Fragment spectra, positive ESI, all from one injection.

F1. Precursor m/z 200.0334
116.047 4
117.061 1
144.048 7
156.049 2
172.039 27 C10H6NO2+ (loss of CO)
173.049 2
174.052 2
183.042 2
183.082 4
185.974 3
200.032 100 C11H6NO3+ precursor
Result: The ion is C11H6NO3+. A better scan would help confirm this. Eluted at 1.7 min.

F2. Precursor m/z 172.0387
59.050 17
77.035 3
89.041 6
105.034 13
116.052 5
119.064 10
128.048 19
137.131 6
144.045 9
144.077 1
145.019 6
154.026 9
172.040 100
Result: Likely formula C10H5NO2 ([M+H]+, ion C10H6NO2+). Eluted at 1.7 min.

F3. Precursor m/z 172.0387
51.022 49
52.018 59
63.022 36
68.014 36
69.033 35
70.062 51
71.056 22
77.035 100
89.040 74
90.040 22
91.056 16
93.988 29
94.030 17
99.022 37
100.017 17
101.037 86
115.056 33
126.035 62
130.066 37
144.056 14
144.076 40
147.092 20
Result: The ion is C10H6NO2+. A better scan would help confirm this. Eluted at 1.7 min.

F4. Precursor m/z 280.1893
94.064 2 C6H8N+
112.075 4 C6H10NO+
127.111 4 C8H15O+
138.051 4
147.040 1
154.087 6 C8H12NO2+
155.098 2
169.116 1
170.122 4
235.172 3
237.184 2 C15H25O2+ (loss of HNCO)
262.180 1 C16H24NO2+ (loss of H2O)
263.163 16 C16H23O3+ (loss of NH3)
264.168 7
265.122 3
265.172 3
280.192 100 C16H26NO3+ precursor
Result: Tentative composition C16H26NO3+. Eluted at 1.7 min.

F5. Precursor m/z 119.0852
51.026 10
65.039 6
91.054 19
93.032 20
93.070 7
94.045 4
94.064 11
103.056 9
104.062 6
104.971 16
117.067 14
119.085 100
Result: The ion is C9H11+. Eluted at 1.7 min.

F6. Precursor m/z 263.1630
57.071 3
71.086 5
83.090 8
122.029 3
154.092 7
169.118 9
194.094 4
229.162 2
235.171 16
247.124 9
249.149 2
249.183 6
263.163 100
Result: Tentative composition C16H23O3+. A better scan would help confirm this. Eluted at 1.7 min.

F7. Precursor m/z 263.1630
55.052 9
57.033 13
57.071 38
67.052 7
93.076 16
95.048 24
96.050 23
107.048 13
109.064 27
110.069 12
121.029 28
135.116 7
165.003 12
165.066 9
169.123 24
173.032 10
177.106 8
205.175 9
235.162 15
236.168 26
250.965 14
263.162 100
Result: Likely formula C16H22O3 ([M+H]+, ion C16H23O3+). Eluted at 1.7 min.

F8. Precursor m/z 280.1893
57.068 6
109.065 2 C7H9O+
127.111 4 C8H15O+
138.053 2 C7H8NO2+
154.084 9 C8H12NO2+
155.088 4
186.143 3
189.175 1
191.067 3
211.195 1
237.984 2
239.182 2
253.170 2
262.181 2 C16H24NO2+ (loss of H2O)
263.163 16 C16H23O3+ (loss of NH3)
264.176 1
265.158 4
265.175 1
280.188 100 C16H26NO3+ precursor
Result: Tentative composition C16H26NO3+. Eluted at 1.7 min.

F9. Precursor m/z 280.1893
55.016 14
57.070 8 C4H9+
60.042 14
67.052 14
70.065 7 C4H8N+
95.049 16 C6H7O+
112.080 7
113.074 8
137.057 12
138.052 27
154.082 42
155.092 8
167.057 10
184.077 8
221.160 13
223.126 7
239.117 8
251.167 10
262.180 12 C16H24NO2+ (loss of H2O)
263.164 100 C16H23O3+ (loss of NH3)
264.156 25 C15H22NO3+ (loss of CH4)
280.190 18 C16H26NO3+ precursor
Result: Likely formula C16H25NO3 ([M+H]+, ion C16H26NO3+). Eluted at 1.7 min.

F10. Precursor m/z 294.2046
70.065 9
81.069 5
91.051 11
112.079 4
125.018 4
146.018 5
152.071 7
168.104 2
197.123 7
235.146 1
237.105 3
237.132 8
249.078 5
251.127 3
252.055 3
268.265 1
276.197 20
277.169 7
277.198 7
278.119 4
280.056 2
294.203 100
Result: Tentative composition C17H28NO3+. Eluted at 1.7 min.

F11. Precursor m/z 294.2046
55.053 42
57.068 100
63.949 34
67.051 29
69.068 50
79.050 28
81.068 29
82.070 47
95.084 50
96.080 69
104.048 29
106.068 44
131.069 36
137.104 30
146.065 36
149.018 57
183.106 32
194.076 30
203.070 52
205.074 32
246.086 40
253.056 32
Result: The ion is C17H28NO3+. Much of the strong signal is not assigned to this ion. Eluted at 1.7 min.

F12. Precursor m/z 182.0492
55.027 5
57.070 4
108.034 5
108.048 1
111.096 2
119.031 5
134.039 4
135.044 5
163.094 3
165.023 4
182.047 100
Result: The ion is C6H8N5S+. A better scan would help confirm this. Eluted at 1.8 min.

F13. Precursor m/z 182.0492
51.010 7
53.037 9
55.017 19
55.029 19 C2H3N2+
66.020 29
67.027 31 C3H3N2+
70.979 26
74.007 28 C2H4NS+
75.029 7
77.041 18
80.025 26 C3H2N3+
81.034 15
82.038 38 C3H4N3+
93.029 11
107.034 100 C4H3N4+ (loss of C2H5NS)
109.049 23
119.033 10
125.008 8
134.049 23
149.993 82
151.001 12
151.989 6
Result: [M+H]+ of C6H7N5S, probably 6-Methylthioguanine, CSc1nc(N)nc2[nH]cnc12. Eluted at 1.8 min.
Chance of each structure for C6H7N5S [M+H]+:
6-Methylthioguanine, CSc1nc(N)nc2[nH]cnc12 0.71
2-methylsulfanyl-5H-purin-6-amine, CSC1=NC2=NC=NC2C(N)=N1 0.03
1-Methylthioguanine, Cn1c(N)nc2nc[nH]c2c1=S 0.03
other 0.23

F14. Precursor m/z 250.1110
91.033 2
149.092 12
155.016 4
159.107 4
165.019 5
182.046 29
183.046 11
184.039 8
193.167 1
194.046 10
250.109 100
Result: The ion is C11H16N5S+. A better scan would help confirm this. Eluted at 1.8 min.

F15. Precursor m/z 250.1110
55.052 10
59.990 10 CH2NS+
60.044 8
67.054 10 C5H7+
69.067 48
71.081 3
80.022 24 C3H2N3+
92.022 13
113.040 5
120.083 10
132.065 2
134.046 100 C5H4N5+
135.050 5
136.046 13
136.098 34
146.005 16
153.087 7
168.050 23
182.050 9 C6H8N5S+ (loss of C5H8)
183.049 5
207.059 4
208.056 4
Result: Tentative composition C11H16N5S+. Eluted at 1.8 min.
Chance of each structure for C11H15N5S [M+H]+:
N-(3-methylbut-2-enyl)-2-methylsulfanyl-7H-purin-6-amine, CSc1nc(NCC=C(C)C)c2[nH]cnc2n1 0.44
other 0.56

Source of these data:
Organism: Antarctic bacteria
Acquired on: Agilent QTOF
Medium: YES
Treatment: untreated control
Dataset: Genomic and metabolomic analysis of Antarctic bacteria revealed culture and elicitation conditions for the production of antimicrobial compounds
Tags: Metabolome, Antarctic, Bacteria
